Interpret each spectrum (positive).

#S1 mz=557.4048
strong (>30%): 202.0777 313.2736 [C19H37O3+]
medium (5-30%): 85.1011 [C6H13+] 95.0855 [C7H11+] 109.1010 [C8H13+] 121.1012 [C9H13+] 203.0812 227.1275 [C12H19O4+] 245.1382 [C12H21O5+] 301.1644 [C15H25O6+] 539.3933 [C31H55O7+]
weak (<5%): 71.0856 133.0859 139.1120
Tentative composition C31H57O8+. This ion alone may not settle the call. Retention 10.8 min.

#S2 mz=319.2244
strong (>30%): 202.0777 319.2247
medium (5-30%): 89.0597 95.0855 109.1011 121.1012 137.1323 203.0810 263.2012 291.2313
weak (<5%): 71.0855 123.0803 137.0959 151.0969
The ion is C18H32NaO3+. This ion alone may not settle the call. Retention 10.8 min.

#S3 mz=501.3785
strong (>30%): 125.0962 [C8H13O+] 189.1122 [C9H17O4+] 202.0777 227.1277 [C12H19O4+] 245.1382 [C12H21O5+] 313.2738 [C19H37O3+] 483.3684 [C28H51O6+]
medium (5-30%): 57.0699 [C4H9+] 71.0855 [C5H11+] 83.0856 [C6H11+] 85.1012 [C6H13+] 97.1011 [C7H13+] 203.0811 501.3782 [precursor]
The ion is C28H53O7+. Retention 10.8 min.

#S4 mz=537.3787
strong (>30%): 202.0777 537.3792 [precursor]
medium (5-30%): 57.0699 [C4H9+] 67.0543 [C5H7+] 71.0855 [C5H11+] 81.0699 [C6H9+] 85.1011 [C6H13+] 95.0857 [C7H11+] 109.1011 [C8H13+] 179.1069 [C11H15O2+] 203.0826
weak (<5%): 97.1011 [C7H13+] 119.0856 [C9H11+] 189.0912 [C12H13O2+]
Tentative composition C31H53O7+. Retention 10.9 min.

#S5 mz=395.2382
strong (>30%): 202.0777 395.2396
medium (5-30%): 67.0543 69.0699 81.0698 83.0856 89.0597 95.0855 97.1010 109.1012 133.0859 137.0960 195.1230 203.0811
Low-mass fragments fit 137.0960 C9H13O+, 133.0859 C6H13O3+, 109.1012 C8H13+, 97.1010 C7H13+, 95.0855 C7H11+, 89.0597 C4H9O2+, 83.0856 C6H11+, 81.0698 C6H9+, 69.0699 C5H9+, 67.0543 C5H7+. Formula: undetermined. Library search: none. Retention 10.9 min.

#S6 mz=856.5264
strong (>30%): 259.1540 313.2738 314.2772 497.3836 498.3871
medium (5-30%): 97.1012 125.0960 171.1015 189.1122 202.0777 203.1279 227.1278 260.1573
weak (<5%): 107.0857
Low-mass fragments fit 171.1015 C9H15O3+, 125.0960 C8H13O+, 97.1012 C7H13+. Formula: undetermined. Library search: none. Retention 11.0 min.

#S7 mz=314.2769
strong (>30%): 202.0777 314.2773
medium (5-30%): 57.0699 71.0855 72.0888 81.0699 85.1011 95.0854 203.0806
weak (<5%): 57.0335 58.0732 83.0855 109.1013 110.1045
The ion is C19H37O3+. What was isolated is the M+1 isotope of that ion. Retention 11.0 min.

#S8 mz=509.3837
strong (>30%): 133.1013 [C10H13+] 202.0777 509.3837 [precursor]
medium (5-30%): 57.0699 [C4H9+] 67.0543 [C5H7+] 81.0699 [C6H9+] 91.0543 [C7H7+] 95.0855 [C7H11+] 107.0856 [C8H11+] 109.1012 [C8H13+] 123.1170 [C9H15+] 151.1119 [C10H15O+] 203.0807 253.1428 [C14H21O4+]
The ion is C30H53O6+. Retention 11.0 min.

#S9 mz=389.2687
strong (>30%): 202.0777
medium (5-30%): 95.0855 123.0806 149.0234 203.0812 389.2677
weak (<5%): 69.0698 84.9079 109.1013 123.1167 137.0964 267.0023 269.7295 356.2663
Tentative composition C24H37O4+. Retention 11.1 min.

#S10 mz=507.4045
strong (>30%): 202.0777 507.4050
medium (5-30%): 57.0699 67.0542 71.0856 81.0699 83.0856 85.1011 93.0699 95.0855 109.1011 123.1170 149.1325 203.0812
The ion is C31H55O5+. Retention 11.2 min.

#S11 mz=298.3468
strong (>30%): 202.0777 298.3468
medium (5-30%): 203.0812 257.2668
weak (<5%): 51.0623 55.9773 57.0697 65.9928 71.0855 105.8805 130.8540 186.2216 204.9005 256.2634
Tentative composition C20H44N+. Retention 11.2 min.

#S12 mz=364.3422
strong (>30%): 89.0596 151.0965 [C6H15O4+] 202.0777
medium (5-30%): 57.0699 [C4H9+] 59.0492 [C3H7O+] 71.0855 [C5H11+] 85.1011 [C6H13+] 103.0754 [C5H11O2+] 203.0830 271.2637 [C17H35O2+]
weak (<5%): 113.0598 123.0417 133.0860 347.3155 [C20H43O4+]
Tentative composition C20H46NO4+. Retention 11.2 min.
Possible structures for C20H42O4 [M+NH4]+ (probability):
- 2-[2-(2-tetradecoxyethoxy)ethoxy]ethanol, CCCCCCCCCCCCCCOCCOCCOCCO 11%
- not listed 89%

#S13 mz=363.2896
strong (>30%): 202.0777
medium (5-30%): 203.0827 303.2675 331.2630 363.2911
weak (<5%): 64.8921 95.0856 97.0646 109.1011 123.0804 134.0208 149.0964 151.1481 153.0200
Tentative composition C23H39O3+. This ion alone may not settle the call. Some main peaks are unassigned, so the spectrum may be mixed. Retention 11.3 min.

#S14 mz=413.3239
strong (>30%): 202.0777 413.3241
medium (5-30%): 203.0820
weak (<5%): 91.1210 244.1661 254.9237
Tentative composition C22H46NaO5+. This ion alone may not settle the call. Retention 11.3 min.

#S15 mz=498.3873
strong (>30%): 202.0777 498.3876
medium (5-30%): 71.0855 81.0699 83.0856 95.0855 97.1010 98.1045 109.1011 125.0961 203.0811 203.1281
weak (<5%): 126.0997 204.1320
Tentative composition C29H53O6+. What was isolated is the M+1 isotope of that ion. Retention 11.4 min.

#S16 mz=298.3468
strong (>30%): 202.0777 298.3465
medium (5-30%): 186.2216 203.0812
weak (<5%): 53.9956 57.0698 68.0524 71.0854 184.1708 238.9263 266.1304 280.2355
Tentative composition C20H44N+. Retention 11.5 min.

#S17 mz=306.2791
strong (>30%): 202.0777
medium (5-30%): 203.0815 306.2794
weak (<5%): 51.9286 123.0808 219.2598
Tentative composition C20H36NO+. Some main peaks are unassigned, so the spectrum may be mixed. Retention 11.5 min.

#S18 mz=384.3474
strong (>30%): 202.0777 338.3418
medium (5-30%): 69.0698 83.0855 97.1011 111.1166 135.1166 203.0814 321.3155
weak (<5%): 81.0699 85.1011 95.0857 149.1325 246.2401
C23H46NO3+; most likely C23H45NO3 as [M+H]+. No structure assigned. Retention 11.5 min.

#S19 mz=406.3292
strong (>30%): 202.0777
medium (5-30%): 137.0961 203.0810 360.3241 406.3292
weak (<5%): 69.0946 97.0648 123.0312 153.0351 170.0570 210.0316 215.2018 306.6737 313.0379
The ion is C23H45NNaO3+. This ion alone may not settle the call. Retention 11.6 min.

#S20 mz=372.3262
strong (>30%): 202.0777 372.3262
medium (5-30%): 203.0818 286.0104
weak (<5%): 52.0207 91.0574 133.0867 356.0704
Candidate ion formulas, none certain: C25H42NO+, score 0.23. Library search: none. Retention 11.6 min.

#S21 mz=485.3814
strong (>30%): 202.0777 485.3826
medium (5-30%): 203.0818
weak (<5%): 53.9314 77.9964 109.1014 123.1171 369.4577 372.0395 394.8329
Candidate ion formulas, none certain: C32H53OS+, score 0.29. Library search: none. Retention 11.7 min.

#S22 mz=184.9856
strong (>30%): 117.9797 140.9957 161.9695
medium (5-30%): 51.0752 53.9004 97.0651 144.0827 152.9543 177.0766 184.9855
Precursor loses CO2 to 140.9957. Formula: undetermined. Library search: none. Retention 11.7 min.

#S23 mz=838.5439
strong (>30%): 202.0777 313.2739 [C19H37O3+]
medium (5-30%): 173.1174 [C9H17O3+] 203.0811 239.2368 [C16H31O+] 265.2536 [C18H33O+] 339.2895 [C21H39O3+] 403.2240 [C20H36O6P+] 539.2868 577.5189 [C37H69O4+] 641.4536 [C36H66O7P+]
weak (<5%): 109.1013 [C8H13+] 123.1168 [C9H15+] 467.3741 [C28H51O5+]
Tentative composition C42H81NO13P+. Retention 11.7 min.

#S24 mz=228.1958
strong (>30%): 95.0855 [C7H11+] 109.1010 [C8H13+] 175.1482 [C13H19+] 202.0777
medium (5-30%): 67.0542 [C5H7+] 69.0699 [C5H9+] 81.0698 [C6H9+] 83.0855 [C6H11+] 97.1010 [C7H13+] 133.1013 [C10H13+] 193.1586 [C13H21O+] 203.0828 211.1693 [C13H23O2+] 228.1953 [precursor]
The ion is C13H26NO2+. Retention 11.8 min.

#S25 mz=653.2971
strong (>30%): 202.0777
medium (5-30%): 203.0811 579.2620 [C36H37NO6+•] 621.2694 [C36H37N4O6+] 653.2980 [precursor]
weak (<5%): 72.8837 82.8700 274.8966 346.9086 360.1182 465.2281 503.2456 535.2693 629.3341
C37H41N4O7+; most likely C37H40N4O7 as [M+H]+. No structure assigned. This scan alone may not settle the call. Retention 11.8 min.
Possible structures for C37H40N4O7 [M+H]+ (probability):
- C=Cc1c(C)c2cc3nc(c4c5nc(cc6[nH]c(cc1[nH]2)c(C)c6CC)C(C)=C5C(=O)OC4(OC)C(=O)OC)C(CCC(=O)OC)C3C 27%
- C=Cc1c2[nH]c(c1C)C=C1N=C(C(=C(O)C(=O)OC)C3=NC(=CC4=NC(=C2)C(C)=C4CC)C(C)=C3C(=O)OC)C(CCC(=O)OC)C1C 22%
- CCC1=C(C=O)c2cc3[nH]c(cc4nc(c5c6[nH]c(cc1n2)c(C)c6C(=O)C5(OC)C(=O)OC)C(CCC(=O)OC)C4C)c(C)c3CC (in silico) 3%
- not listed 48%

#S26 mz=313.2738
strong (>30%): 202.0777 313.2739 [precursor]
medium (5-30%): 57.0335 [C3H5O+] 57.0699 [C4H9+] 71.0855 [C5H11+] 81.0699 [C6H9+] 83.0855 [C6H11+] 85.1012 [C6H13+] 95.0856 [C7H11+] 109.1013 [C8H13+] 203.0809
weak (<5%): 69.0698 [C5H9+] 123.1167 [C9H15+] 239.2368 [C16H31O+]
The ion is C19H37O3+. Retention 11.9 min.

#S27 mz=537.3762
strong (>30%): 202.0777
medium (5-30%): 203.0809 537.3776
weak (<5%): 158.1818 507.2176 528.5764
The ion is C29H54NaO7+. This ion alone may not settle the call. Retention 12.0 min.

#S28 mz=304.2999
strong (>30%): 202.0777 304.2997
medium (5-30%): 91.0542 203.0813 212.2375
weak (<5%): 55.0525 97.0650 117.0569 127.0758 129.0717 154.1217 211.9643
Tentative composition C21H38N+. Some main peaks are unassigned, so the spectrum may be mixed. Retention 12.1 min.

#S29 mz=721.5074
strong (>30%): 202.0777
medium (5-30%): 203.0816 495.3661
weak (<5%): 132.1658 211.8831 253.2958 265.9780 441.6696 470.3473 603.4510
Tentative composition C44H70N2O4P+. This ion alone may not settle the call. Retention 12.1 min.

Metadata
Listed for the study as a whole: Synechococcus, environmental samples
MS platform: Orbitrap Exploris 480
Sample: method: Pos mode, MS2, Orbitrap Exploris 480, C18; material: algal extract only
Study: DOM Interlab Ring Trial LCMS - Lab 26
MassIVE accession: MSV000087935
